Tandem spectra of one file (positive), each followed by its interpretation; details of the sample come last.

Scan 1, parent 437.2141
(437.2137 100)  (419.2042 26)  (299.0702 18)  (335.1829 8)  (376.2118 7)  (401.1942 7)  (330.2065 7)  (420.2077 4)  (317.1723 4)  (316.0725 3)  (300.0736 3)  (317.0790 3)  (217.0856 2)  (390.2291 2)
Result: The ion is C21H34NaO8+. This scan alone may not settle the call. Retention 215 s.

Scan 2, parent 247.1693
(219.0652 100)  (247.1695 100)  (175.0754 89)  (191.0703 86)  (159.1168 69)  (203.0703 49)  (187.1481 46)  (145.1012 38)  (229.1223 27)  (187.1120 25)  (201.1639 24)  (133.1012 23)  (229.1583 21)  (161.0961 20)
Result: The ion is C16H23O2+. Retention 224 s.
Peak formulas, by exact mass: m/z 133.1012 C10H13+; m/z 145.1012 C11H13+; m/z 159.1168 C12H15+ (C4H8O2 lost); m/z 161.0961 C11H13O+ (C5H10O lost); m/z 175.0754 C11H11O2+ (C5H12 lost); m/z 187.1120 C13H15O+ (C3H8O lost); m/z 187.1481 C14H19+ (C2H4O2 lost); m/z 201.1639 C15H21+ (CH2O2 lost); m/z 229.1583 C16H21O+ (H2O lost); m/z 247.1695 precursor

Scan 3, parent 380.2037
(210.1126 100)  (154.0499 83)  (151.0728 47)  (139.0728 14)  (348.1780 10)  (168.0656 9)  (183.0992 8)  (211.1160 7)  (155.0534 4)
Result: Precursor loses CH4O to 348.1780. Low-mass fragments fit 168.0656 C8H10NO3+, 154.0499 C7H8NO3+. No confident formula. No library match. Retention 218 s.

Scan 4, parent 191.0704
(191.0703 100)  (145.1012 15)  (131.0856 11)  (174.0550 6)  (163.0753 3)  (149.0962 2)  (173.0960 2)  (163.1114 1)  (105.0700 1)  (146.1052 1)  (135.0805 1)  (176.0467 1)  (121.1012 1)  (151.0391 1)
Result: The ion is C11H11O3+. This scan alone may not settle the call. Retention 211 s.

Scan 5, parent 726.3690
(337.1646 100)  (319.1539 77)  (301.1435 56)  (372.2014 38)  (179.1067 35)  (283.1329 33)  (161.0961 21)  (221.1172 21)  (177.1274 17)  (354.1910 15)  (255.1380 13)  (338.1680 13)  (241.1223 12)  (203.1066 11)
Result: Formula candidates: C36H56NO14+, score 0.60. If right, neutral C36H52O14, [M+NH4]+. If C36H56NO14+: assigned ions: 372.2014 C18H30NO7+, 354.1910 C18H28NO6+, 337.1646 C18H25O6+, 319.1539 C18H23O5+, 301.1435 C18H21O4+, 283.1329 C18H19O3+, 255.1380 C17H19O2+, 241.1223 C16H17O2+, 221.1172 C13H17O3+, 203.1066 C13H15O2+, 179.1067 C11H15O2+, 177.1274 C12H17O+, 161.0961 C11H13O+. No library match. Retention 220 s.

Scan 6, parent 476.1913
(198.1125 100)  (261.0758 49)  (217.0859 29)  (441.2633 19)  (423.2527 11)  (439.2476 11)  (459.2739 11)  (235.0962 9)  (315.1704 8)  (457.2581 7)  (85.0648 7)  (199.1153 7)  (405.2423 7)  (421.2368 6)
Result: Best ion formula, uncertain: C24H30NO9+. Retention 211 s.
Peak formulas, by exact mass: m/z 85.0648 C5H9O+; m/z 198.1125 C10H16NO3+; m/z 217.0859 C13H13O3+; m/z 235.0962 C13H15O4+; m/z 261.0758 C14H13O5+

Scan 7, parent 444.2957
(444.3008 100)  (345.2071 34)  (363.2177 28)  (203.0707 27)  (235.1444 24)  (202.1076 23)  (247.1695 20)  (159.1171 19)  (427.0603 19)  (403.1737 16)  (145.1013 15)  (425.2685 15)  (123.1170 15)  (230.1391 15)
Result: Low-mass fragments fit 159.1171 C12H15+, 145.1013 C11H13+, 123.1170 C9H15+. No confident formula. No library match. Retention 223 s.

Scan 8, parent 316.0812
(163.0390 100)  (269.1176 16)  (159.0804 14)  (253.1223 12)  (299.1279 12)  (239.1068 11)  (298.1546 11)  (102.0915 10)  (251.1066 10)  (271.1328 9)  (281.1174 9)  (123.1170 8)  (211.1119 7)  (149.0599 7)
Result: Best ion formula, uncertain: C16H14NO6+. Retention 215 s.
Peak formulas, by exact mass: m/z 149.0599 C9H9O2+; m/z 159.0804 C11H11O+; m/z 163.0390 C9H7O3+

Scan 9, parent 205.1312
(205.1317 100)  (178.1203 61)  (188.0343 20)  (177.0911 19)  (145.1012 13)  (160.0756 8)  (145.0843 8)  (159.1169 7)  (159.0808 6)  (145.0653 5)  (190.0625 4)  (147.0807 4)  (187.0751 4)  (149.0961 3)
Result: Best ion formula, uncertain: C10H18N2NaO+. This scan alone may not settle the call. Retention 213 s.

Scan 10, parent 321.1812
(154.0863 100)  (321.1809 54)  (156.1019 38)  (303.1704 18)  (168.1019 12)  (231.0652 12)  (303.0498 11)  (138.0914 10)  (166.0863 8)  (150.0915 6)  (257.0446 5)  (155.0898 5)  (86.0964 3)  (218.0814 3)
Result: Best ion formula, uncertain: C17H25N2O4+. This spectrum alone may not be enough to confirm it. Retention 221 s.
Peak formulas, by exact mass: m/z 138.0914 C8H12NO+; m/z 150.0915 C9H12NO+; m/z 154.0863 C8H12NO2+; m/z 156.1019 C8H14NO2+; m/z 166.0863 C9H12NO2+; m/z 168.1019 C9H14NO2+; m/z 303.1704 C17H23N2O3+ (H2O lost); m/z 321.1809 precursor

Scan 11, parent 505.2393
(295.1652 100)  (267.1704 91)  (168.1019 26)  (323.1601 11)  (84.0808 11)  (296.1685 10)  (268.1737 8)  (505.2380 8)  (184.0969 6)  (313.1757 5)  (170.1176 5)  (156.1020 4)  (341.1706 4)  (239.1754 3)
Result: Formula candidates: C22H37N2O11+, score 0.90; C23H41N2O6S2+, score 0.08. If right, neutral C22H36N2O11, [M+H]+. If C22H37N2O11+: main product ions: 323.1601 C16H23N2O5+, 313.1757 C15H25N2O5+, 295.1652 C15H23N2O4+, 267.1704 C14H23N2O3+, 184.0969 C9H14NO3+, 170.1176 C9H16NO2+, 168.1019 C9H14NO2+, 156.1020 C8H14NO2+, 84.0808 C5H10N+. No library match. Retention 219 s.

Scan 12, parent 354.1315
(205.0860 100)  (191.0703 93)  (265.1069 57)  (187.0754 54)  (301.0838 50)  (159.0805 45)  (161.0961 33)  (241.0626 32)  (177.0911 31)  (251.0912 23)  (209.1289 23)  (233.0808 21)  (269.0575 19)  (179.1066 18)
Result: Likely calcium adduct ion: CaC11H26N2O8+. Retention 225 s.

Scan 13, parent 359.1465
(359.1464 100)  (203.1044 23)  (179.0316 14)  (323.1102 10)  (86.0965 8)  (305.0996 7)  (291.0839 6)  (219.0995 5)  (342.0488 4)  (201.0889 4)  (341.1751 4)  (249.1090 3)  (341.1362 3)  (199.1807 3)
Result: Precursor loses H2O to 341.1362, C5H8 to 291.0839. Low-mass fragments fit 86.0965 C5H12N+. Possible markers: 86.0965 (leucine or isoleucine immonium). No confident formula. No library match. Retention 216 s.

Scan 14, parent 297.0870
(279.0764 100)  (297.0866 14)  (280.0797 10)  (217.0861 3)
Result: Ion C16H13N2O4+, likely [M+H]+ of C16H12N2O4; structure open. Retention 213 s.
Structure candidates for C16H12N2O4 [M+H]+, most likely first: 0.13 3-hydroxy-3-(3-hydroxy-2-oxo-1H-indol-3-yl)-1H-indol-2-one, O=C1Nc2ccccc2C1(O)C1(O)C(=O)Nc2ccccc21; 0.87 other
Peak formulas, by exact mass: m/z 279.0764 C16H11N2O3+ (H2O lost); m/z 297.0866 precursor

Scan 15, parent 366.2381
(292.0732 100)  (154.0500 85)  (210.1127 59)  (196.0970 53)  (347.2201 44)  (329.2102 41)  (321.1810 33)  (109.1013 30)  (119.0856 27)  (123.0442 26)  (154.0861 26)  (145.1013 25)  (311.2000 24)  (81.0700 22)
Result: Precursor loses C2H7N to 321.1810. Low-mass fragments fit 154.0861 C8H12NO2+, 154.0500 C7H8NO3+, 145.1013 C11H13+, 123.0442 C7H7O2+, 119.0856 C9H11+, 109.1013 C8H13+, 81.0700 C6H9+. No confident formula. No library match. Retention 223 s.

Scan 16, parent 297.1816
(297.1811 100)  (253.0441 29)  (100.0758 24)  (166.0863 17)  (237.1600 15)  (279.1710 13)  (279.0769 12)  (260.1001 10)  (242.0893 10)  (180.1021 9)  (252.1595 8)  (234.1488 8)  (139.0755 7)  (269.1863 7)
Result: Precursor loses H2O to 279.1710, CO to 269.1863, CH3NO to 252.1595, C2H4O2 to 237.1600. Low-mass fragments fit 139.0755 C8H11O2+, 100.0758 C5H10NO+. No confident formula. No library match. Retention 220 s.

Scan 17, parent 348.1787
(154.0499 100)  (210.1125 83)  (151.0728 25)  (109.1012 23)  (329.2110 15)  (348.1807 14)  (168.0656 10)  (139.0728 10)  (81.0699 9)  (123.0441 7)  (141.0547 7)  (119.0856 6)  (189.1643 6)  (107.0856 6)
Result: Best ion formula, uncertain: C19H26NO5+. Retention 224 s.
Peak formulas, by exact mass: m/z 81.0699 C6H9+; m/z 107.0856 C8H11+; m/z 109.1012 C8H13+; m/z 119.0856 C9H11+; m/z 123.0441 C7H7O2+; m/z 141.0547 C7H9O3+; m/z 154.0499 C7H8NO3+; m/z 168.0656 C8H10NO3+; m/z 189.1643 C14H21+; m/z 210.1125 C11H16NO3+; m/z 348.1807 precursor

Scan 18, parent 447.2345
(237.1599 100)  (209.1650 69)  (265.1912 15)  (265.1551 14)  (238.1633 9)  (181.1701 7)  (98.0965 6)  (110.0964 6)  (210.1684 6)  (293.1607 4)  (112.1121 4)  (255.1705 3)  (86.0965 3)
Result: Low-mass fragments fit 110.0964 C7H12N+, 98.0965 C6H12N+. Formula candidates: C21H39N2O4S2+, score 0.17. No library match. Retention 214 s.

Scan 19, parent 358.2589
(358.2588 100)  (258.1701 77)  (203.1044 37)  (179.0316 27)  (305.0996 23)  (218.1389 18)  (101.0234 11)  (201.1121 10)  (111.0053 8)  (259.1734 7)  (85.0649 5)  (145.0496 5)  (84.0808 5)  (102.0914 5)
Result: Best ion formula, uncertain: C19H36NO5+. Retention 223 s.
Structure candidates for C19H35NO5 [M+H]+, most likely first: 0.11 CCC(CC)(C(=O)OC)C(=O)OCCN1C(C)(C)CC(O)CC1(C)C; 0.08 CCCCOC(=O)CCC(=O)OCCN1C(C)(C)CC(O)CC1(C)C (in silico); 0.81 other
Peak formulas, by exact mass: m/z 84.0808 C5H10N+; m/z 85.0649 C5H9O+; m/z 101.0234 C4H5O3+; m/z 102.0914 C5H12NO+; m/z 145.0496 C6H9O4+; m/z 201.1121 C10H17O4+; m/z 218.1389 C10H20NO4+; m/z 258.1701 C13H24NO4+; m/z 358.2588 precursor

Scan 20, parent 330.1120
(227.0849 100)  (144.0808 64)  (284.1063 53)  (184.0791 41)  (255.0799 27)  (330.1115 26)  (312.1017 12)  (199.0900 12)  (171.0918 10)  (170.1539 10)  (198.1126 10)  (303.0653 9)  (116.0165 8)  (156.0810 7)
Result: Best ion formula, uncertain: C13H20N3O5S+. Retention 211 s.
Peak formulas, by exact mass: m/z 116.0165 C4H6NOS+; m/z 144.0808 C10H10N+; m/z 156.0810 C11H10N+; m/z 170.1539 C10H20NO+; m/z 171.0918 C11H11N2+; m/z 184.0791 C9H14NOS+; m/z 198.1126 C10H16NO3+; m/z 199.0900 C9H15N2OS+; m/z 227.0849 C10H15N2O2S+; m/z 255.0799 C11H15N2O3S+ (C2H5NO2 lost); m/z 284.1063 C12H18N3O3S+ (CH2O2 lost); m/z 312.1017 C13H18N3O4S+ (H2O lost); m/z 330.1115 precursor

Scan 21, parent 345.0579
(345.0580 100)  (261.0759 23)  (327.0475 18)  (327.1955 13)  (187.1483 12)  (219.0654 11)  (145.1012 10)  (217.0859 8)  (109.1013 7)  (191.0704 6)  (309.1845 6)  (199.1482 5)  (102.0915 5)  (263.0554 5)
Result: Precursor loses H2O to 327.0475. Low-mass fragments fit 109.1013 C8H13+, 102.0915 C5H12NO+. No confident formula. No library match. Retention 213 s.

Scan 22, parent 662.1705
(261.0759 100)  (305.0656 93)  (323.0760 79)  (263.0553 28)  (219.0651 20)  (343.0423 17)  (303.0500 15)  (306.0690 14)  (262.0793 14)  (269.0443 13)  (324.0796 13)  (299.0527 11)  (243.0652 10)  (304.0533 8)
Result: No confident formula. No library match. Retention 213 s.

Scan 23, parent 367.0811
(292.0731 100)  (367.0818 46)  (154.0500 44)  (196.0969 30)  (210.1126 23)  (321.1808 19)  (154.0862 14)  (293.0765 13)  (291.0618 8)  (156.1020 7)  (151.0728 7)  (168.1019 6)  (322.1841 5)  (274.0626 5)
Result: The ion is C20H15O7+. This scan alone may not settle the call. Retention 222 s.

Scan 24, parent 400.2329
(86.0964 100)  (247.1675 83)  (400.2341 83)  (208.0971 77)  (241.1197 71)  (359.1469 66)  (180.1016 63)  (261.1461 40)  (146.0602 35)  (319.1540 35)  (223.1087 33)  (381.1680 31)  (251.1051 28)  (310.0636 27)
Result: The ion is C20H34NO7+. This scan alone may not settle the call. Retention 219 s.

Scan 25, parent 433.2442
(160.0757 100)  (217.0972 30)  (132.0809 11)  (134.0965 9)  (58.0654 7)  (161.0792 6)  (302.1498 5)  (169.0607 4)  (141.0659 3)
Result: Best ion formula, uncertain: C22H33N4O5+. Retention 220 s.
Structure candidates for C22H32N4O5 [M+H]+, most likely first: 0.22 CC(C)CC1NC(=O)C(C)N(C)C(=O)CNC(=O)C(C(O)c2ccccc2)N(C)C1=O; 0.78 other
Peak formulas, by exact mass: m/z 58.0654 C3H8N+; m/z 132.0809 C9H10N+; m/z 134.0965 C9H12N+; m/z 160.0757 C10H10NO+; m/z 169.0607 C7H9N2O3+; m/z 217.0972 C12H13N2O2+; m/z 302.1498 C16H20N3O3+

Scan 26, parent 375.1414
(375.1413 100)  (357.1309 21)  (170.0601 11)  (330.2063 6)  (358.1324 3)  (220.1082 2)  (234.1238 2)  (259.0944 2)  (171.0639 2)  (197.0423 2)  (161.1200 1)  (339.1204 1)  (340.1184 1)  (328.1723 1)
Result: Best ion formula, uncertain: C18H24NaO7+. This scan alone may not settle the call. Retention 216 s.
Structure candidates for C18H24O7 [M+Na]+, most likely first: 0.15 COC(=O)C1=CCC2C(C(=O)OC)CCC2(C)CC(O)=C1C(=O)OC; 0.85 other
Peak formulas, by exact mass: m/z 197.0423 C7H10NaO5+; m/z 259.0944 C13H16NaO4+; m/z 357.1309 C18H22NaO6+ (H2O lost); m/z 375.1413 precursor

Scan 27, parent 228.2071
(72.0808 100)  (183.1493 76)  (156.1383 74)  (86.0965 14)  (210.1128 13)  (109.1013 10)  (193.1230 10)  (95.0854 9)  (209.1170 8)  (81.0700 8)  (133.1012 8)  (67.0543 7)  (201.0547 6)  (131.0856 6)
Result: The ion is C12H26N3O+. This scan alone may not settle the call. Retention 213 s.
Peak formulas, by exact mass: m/z 67.0543 C5H7+; m/z 72.0808 C4H10N+; m/z 81.0700 C6H9+; m/z 86.0965 C5H12N+; m/z 95.0854 C7H11+; m/z 109.1013 C8H13+; m/z 156.1383 C9H18NO+ (C3H8N2 lost); m/z 183.1493 C10H19N2O+ (C2H7N lost)

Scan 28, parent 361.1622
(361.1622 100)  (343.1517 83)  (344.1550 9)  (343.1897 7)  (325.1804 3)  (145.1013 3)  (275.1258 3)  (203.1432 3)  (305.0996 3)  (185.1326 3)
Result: Ion C18H26NaO6+, likely [M+Na]+ of C18H26O6; structure open. Retention 218 s.
Peak formulas, by exact mass: m/z 343.1517 C18H24NaO5+ (H2O lost); m/z 361.1622 precursor

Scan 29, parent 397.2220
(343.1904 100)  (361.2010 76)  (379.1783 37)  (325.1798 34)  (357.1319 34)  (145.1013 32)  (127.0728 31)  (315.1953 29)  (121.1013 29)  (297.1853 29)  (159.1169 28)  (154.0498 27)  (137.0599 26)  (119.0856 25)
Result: Ion C21H33O7+, likely [M+H]+ of C21H32O7; structure open. Retention 222 s.
Peak formulas, by exact mass: m/z 119.0856 C9H11+; m/z 121.1013 C9H13+; m/z 137.0599 C8H9O2+; m/z 145.1013 C11H13+; m/z 159.1169 C12H15+; m/z 297.1853 C20H25O2+; m/z 315.1953 C20H27O3+ (CH6O4 lost); m/z 325.1798 C21H25O3+ (H8O4 lost); m/z 343.1904 C21H27O4+ (3 H2O lost); m/z 361.2010 C21H29O5+ (2 H2O lost)

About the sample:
Organism or sample type: Alternaria
Mass spectrometer: Q Exactive
Time: 3 weeks
Extract: ethyl acetate
Method: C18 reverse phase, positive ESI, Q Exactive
Material: fungal culture extract
Title: Chemical and Genetic Fungal Diversity
MassIVE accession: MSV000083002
